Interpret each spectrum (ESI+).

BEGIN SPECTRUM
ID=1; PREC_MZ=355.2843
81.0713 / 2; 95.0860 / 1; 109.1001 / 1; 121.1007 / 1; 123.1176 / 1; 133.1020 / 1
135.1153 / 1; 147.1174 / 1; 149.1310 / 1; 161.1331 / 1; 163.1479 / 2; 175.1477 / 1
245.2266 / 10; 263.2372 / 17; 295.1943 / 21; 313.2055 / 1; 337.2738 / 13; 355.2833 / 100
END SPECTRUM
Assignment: The ion is C21H39O4+. Estimated probability 1.00. RT 137 s.
Peak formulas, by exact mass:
95.0860 C7H11+
109.1001 C8H13+
121.1007 C9H13+
123.1176 C9H15+
133.1020 C10H13+
147.1174 C11H15+
149.1310 C11H17+
161.1331 C12H17+
163.1479 C12H19+
175.1477 C13H19+
245.2266 C18H29+
263.2372 C18H31O+ loss of C3H8O3
337.2738 C21H37O3+ loss of H2O
355.2833 C21H39O4+ (precursor)

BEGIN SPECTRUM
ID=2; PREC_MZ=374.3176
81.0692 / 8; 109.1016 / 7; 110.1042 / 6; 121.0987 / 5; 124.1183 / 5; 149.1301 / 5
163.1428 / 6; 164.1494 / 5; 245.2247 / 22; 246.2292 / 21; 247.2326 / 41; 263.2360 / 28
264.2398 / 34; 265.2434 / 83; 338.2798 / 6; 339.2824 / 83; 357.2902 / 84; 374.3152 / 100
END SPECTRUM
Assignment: Precursor loses NH3 to 357.2902. Small ions: 163.1428 C7H19N2O2+, 109.1016 C8H13+. RT 139 s.

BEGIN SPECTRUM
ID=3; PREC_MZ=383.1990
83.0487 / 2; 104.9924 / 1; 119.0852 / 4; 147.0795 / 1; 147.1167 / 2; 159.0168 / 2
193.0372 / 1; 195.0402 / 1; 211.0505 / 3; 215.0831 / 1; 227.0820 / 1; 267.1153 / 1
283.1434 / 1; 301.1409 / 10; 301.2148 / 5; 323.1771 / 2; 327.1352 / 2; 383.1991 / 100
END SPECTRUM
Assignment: Precursor loses C4H8 to 327.1352, C2H4O2 to 323.1771. Small ions: 147.1167 C11H15+, 119.0852 C9H11+. RT 139 s.

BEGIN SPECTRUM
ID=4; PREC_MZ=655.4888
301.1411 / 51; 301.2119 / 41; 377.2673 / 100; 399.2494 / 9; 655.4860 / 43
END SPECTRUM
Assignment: Formula candidates: C34H68N2NaO8+ (score 0.11, explains 100%). RT 140 s.

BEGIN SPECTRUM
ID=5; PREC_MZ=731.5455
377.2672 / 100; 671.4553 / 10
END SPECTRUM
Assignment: Tentative composition C42H76NaO8+. Estimated probability 0.84. RT 141 s.

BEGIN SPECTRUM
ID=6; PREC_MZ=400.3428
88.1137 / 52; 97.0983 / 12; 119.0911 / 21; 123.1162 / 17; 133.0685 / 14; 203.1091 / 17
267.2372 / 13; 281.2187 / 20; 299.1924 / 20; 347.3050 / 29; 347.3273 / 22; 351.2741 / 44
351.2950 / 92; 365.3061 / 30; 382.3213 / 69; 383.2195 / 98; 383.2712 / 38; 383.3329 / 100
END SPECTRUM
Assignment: Precursor loses H2O + NH3 to 365.3061. RT 142 s.

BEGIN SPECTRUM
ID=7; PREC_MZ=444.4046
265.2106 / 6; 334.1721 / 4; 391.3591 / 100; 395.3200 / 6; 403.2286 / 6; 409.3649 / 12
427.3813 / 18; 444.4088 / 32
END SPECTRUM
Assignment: Precursor loses H2O + NH3 to 409.3649. Formula candidates: C26H54NO4+ (score 0.85, explains 47%). If right, neutral C26H50O4, [M+NH4]+. If C26H54NO4+: main product ions: 427.3813 C26H51O4+, 409.3649 C26H49O3+, 391.3591 C26H47O2+. RT 142 s.

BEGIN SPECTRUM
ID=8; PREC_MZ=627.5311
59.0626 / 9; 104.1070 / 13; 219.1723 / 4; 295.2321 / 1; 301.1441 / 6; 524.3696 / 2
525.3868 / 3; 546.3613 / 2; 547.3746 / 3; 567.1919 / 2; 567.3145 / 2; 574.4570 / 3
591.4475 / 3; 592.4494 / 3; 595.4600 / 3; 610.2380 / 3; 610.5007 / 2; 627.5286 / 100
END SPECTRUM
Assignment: Precursor loses NH3 to 610.5007. Small ions: 104.1070 C5H14NO+. Possible markers: 104.1070 (choline). RT 143 s.

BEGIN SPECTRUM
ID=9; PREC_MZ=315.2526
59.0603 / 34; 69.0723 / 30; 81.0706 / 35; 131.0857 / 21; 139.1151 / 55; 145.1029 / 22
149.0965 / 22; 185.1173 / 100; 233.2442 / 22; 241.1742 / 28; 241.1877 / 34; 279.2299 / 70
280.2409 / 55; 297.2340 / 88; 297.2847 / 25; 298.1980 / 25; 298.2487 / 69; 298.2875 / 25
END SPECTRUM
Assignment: Tentative composition C18H35O4+. A better scan would help confirm this. RT 144 s.

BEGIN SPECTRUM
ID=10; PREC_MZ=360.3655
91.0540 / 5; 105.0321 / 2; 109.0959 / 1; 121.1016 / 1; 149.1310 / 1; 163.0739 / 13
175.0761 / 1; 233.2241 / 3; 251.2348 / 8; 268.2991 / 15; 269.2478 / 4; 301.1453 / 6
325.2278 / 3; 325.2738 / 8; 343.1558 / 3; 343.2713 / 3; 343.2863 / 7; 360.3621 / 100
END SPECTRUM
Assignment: Tentatively Cetalkonium, CCCCCCCCCCCCCCCC[N+](C)(C)Cc1ccccc1 or a related isomer (C25H46N, [M]+). RT 146 s.

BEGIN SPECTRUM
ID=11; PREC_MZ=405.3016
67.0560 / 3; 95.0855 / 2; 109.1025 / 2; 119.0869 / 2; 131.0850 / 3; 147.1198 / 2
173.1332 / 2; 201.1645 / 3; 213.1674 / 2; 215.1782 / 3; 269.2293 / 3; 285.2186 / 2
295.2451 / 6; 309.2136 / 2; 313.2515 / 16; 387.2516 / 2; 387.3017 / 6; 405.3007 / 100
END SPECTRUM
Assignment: A weak lead: MG 22:5, C25H40O4, [M+H]+. Estimated probability 0.64. RT 147 s.
Peak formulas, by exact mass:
95.0855 C7H11+
109.1025 C8H13+
119.0869 C9H11+
131.0850 C10H11+
173.1332 C13H17+
201.1645 C15H21+
215.1782 C16H23+
313.2515 C22H33O+ loss of C3H8O3
405.3007 C25H41O4+ (precursor)

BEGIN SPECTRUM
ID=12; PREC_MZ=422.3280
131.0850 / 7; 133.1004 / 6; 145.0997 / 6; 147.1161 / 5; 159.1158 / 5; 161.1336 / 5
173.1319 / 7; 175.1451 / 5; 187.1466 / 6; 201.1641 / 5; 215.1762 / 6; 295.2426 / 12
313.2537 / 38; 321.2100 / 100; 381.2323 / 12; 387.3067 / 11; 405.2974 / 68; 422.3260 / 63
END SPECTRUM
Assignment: The ion is C25H44NO4+. RT 147 s.

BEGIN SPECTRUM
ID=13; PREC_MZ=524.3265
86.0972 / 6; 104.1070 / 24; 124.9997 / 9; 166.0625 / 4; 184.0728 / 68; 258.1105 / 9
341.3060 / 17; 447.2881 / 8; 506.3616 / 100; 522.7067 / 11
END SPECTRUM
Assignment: Small ions: 104.1070 C5H14NO+, 86.0972 C5H12N+. Possible markers: 104.1070 (choline). RT 150 s.

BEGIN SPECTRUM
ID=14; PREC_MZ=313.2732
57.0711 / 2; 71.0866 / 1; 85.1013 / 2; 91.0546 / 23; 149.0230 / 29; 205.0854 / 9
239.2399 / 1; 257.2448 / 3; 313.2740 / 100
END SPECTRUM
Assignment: The ion is C19H37O3+. May be an in-source fragment. RT 167 s.

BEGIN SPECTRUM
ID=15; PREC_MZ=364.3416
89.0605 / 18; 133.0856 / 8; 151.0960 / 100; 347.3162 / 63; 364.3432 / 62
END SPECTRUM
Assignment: Likely 2-[2-(2-tetradecoxyethoxy)ethoxy]ethanol, CCCCCCCCCCCCCCOCCOCCOCCO or a close isomer (C20H42O4, [M+NH4]+). Estimated probability 0.72. RT 168 s.
Candidates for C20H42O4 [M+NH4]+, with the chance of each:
2-[2-(2-tetradecoxyethoxy)ethoxy]ethanol, CCCCCCCCCCCCCCOCCOCCOCCO 72%
not listed 28%
Peak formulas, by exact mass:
151.0960 C6H15O4+
347.3162 C20H43O4+ loss of NH3
364.3432 C20H46NO4+ (precursor)

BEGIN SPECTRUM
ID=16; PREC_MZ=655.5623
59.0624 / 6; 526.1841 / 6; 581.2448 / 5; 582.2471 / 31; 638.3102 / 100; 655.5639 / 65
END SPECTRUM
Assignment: Tentative composition C38H75N2O6+. This ion alone may not settle the call. Much of the strong signal is not assigned to this ion. RT 168 s.

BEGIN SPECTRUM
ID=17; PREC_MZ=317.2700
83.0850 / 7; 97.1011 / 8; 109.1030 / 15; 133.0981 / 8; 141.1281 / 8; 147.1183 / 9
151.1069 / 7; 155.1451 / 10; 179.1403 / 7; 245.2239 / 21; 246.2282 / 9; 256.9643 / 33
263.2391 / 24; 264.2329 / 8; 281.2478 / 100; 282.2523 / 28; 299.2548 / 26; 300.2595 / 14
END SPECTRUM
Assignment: The ion is C18H37O4+. A better scan would help confirm this. RT 169 s.

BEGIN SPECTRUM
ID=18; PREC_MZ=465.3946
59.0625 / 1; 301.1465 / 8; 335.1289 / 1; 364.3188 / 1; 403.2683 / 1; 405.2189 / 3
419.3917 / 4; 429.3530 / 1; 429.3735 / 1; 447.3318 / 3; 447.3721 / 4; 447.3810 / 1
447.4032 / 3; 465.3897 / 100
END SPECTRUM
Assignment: Tentative composition C27H54NaO4+. This ion alone may not settle the call. RT 172 s.

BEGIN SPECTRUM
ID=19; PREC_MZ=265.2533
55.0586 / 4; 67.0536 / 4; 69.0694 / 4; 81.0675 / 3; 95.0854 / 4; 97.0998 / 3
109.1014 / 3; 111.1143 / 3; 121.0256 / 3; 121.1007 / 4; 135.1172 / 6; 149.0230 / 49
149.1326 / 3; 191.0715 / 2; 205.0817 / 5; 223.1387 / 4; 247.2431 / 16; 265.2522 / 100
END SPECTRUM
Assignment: The ion is C18H33O+. May be an in-source fragment. RT 176 s.

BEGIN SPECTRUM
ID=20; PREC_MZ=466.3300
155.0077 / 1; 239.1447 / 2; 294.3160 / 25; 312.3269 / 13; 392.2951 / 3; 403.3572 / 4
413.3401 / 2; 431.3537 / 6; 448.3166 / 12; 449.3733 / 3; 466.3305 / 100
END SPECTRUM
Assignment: Probably LPE O-18:1, C23H48NO6P, as [M+H]+. Estimated probability 0.89. RT 177 s.
Peak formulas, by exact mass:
239.1447 C17H19O+
294.3160 C20H40N+
312.3269 C20H42NO+
392.2951 C20H43NO4P+ loss of C3H6O2
448.3166 C23H47NO5P+ loss of H2O
466.3305 C23H49NO6P+ (precursor)

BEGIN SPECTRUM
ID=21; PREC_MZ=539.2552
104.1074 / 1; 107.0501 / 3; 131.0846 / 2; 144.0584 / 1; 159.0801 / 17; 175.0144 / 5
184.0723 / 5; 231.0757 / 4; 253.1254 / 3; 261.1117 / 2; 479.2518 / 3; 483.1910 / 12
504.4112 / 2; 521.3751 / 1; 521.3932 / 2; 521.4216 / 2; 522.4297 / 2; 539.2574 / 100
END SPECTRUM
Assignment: Precursor loses C4H8 to 483.1910. Small ions: 107.0501 C7H7O+, 104.1074 C5H14NO+. RT 178 s.

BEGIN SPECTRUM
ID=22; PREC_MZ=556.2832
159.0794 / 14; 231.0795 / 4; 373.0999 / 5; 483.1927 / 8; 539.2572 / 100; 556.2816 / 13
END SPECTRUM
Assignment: Precursor loses NH3 to 539.2572. Formula candidates: C33H38N3O5+ (score 0.16, explains 89%); C30H42N3O5S+ (score 0.12, explains 87%). RT 178 s.

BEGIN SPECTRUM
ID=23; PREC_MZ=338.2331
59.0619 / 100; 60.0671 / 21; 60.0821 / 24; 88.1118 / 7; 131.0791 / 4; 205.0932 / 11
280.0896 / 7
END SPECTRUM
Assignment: Small ions: 88.1118 C5H14N+, 60.0821 C3H10N+. RT 179 s.

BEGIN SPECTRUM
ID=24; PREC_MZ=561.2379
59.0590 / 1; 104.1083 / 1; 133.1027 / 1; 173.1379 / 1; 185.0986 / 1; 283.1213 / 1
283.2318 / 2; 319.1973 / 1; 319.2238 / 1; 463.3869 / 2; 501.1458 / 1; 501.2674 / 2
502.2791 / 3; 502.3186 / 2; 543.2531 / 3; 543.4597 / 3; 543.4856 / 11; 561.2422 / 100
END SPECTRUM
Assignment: Small ions: 104.1083 C5H14NO+, 59.0590 C2H7N2+. RT 181 s.

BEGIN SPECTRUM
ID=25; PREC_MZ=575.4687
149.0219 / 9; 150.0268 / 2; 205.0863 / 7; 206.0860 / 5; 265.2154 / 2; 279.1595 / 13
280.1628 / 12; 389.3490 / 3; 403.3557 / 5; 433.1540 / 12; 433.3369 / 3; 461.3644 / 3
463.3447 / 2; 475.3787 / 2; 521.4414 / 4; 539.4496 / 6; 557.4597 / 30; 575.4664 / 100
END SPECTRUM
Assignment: Tentative composition C36H63O5+. The call may need more than this one scan. Estimated probability 0.54. RT 181 s.
Peak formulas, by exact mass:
149.0219 C8H5O3+
205.0863 C12H13O3+
265.2154 C17H29O2+
279.1595 C16H23O4+
403.3557 C27H47O2+
461.3644 C29H49O4+
463.3447 C28H47O5+
475.3787 C30H51O4+
539.4496 C36H59O3+ loss of 2 H2O
557.4597 C36H61O4+ loss of H2O
575.4664 C36H63O5+ (precursor)

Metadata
Source: Homo sapiens
Study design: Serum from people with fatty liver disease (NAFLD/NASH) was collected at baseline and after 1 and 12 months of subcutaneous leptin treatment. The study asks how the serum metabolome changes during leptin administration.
This injection: material: serum; treatment: subcutaneous leptin; time: baseline; method: positive mode QTOF; clinical group: fatty liver disease (NAFLD)
Title: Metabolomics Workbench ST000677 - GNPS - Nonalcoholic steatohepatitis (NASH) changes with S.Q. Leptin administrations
